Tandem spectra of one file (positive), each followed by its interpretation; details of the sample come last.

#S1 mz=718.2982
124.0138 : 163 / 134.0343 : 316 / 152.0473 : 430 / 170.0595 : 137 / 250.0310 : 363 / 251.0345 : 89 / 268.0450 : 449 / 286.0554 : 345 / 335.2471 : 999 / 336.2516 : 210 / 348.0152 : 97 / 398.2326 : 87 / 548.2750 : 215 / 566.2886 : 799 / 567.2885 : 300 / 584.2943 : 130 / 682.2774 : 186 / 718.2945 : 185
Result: Mass differences fit 2 H2O to 682.2774. Tentative formulas, best first: C38H44N3O11+, score 0.18. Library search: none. Elutes at 4.4 min.

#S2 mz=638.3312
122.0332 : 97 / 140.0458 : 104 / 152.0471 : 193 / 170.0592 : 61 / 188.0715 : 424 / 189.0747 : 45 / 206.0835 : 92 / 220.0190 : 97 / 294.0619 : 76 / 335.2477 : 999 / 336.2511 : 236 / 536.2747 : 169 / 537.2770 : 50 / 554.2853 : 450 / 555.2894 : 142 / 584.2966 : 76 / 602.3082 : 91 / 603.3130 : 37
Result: Tentative formulas, best first: C31H48N3O11+, score 0.11. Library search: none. Elutes at 4.5 min.

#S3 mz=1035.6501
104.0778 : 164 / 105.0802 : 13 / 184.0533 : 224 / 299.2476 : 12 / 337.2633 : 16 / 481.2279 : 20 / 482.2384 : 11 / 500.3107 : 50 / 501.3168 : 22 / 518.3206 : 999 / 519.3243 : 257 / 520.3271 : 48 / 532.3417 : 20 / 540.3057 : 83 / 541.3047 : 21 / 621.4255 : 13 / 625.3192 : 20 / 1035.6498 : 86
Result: Ion formula probably C52H97N2O14P2+. Class: Glycerophospholipids. Elutes at 4.7 min.

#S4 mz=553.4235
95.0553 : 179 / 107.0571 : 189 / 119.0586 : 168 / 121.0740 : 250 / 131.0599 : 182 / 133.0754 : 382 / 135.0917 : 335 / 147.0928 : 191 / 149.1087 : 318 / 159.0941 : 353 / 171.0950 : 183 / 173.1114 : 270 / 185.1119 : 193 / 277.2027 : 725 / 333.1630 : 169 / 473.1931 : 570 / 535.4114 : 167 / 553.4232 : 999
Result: Mass differences fit H2O to 535.4114. Low-mass fragments fit 135.0917 C8H11N2+, 133.0754 C8H9N2+, 131.0599 C8H7N2+. No formula scored well. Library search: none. Elutes at 4.8 min.

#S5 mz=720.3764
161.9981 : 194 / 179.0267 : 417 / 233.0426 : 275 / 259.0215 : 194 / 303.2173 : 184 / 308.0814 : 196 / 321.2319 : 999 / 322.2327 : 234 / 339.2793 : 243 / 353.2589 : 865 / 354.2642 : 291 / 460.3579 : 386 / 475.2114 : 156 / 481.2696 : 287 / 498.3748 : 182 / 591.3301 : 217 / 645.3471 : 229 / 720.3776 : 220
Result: Mass differences fit C5H7NO3 to 591.3301. No formula scored well. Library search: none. Elutes at 5.0 min.

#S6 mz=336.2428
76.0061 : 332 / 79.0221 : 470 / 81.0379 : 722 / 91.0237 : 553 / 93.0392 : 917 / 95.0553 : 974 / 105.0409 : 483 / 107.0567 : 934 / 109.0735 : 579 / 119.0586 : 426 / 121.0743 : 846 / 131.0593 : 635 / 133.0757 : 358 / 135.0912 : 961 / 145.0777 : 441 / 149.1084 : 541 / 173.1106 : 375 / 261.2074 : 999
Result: Low-mass fragments fit 135.0912 C8H11N2+, 133.0757 C8H9N2+. No formula scored well. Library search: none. Elutes at 5.2 min.

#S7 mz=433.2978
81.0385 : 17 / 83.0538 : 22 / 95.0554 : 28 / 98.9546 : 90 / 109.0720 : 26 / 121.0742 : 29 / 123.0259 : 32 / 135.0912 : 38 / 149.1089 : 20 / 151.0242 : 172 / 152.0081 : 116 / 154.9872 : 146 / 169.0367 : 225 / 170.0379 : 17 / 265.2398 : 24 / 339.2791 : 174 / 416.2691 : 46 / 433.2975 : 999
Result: Mass differences fit NH3 to 416.2691. Low-mass fragments fit 135.0912 C8H11N2+. No formula scored well. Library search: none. Elutes at 5.4 min.

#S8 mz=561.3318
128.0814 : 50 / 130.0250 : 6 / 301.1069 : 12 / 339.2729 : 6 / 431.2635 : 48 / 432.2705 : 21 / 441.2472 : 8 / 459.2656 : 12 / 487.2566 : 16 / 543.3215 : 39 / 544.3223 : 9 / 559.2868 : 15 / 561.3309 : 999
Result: Mass differences fit H2O to 543.3215. Low-mass fragments fit 128.0814 C5H10N3O+. No formula scored well. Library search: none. Elutes at 5.6 min.

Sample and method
Organism or sample type: Amanita pachycolea
Mass spectrometer: impact HD
Setting: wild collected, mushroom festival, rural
Material: mushroom fruiting body tissue
Extract: methanol
Data set: Mount Pisgah Mushrooms 2019 Samples
Keywords: Mushrooms, Mount Pisgah
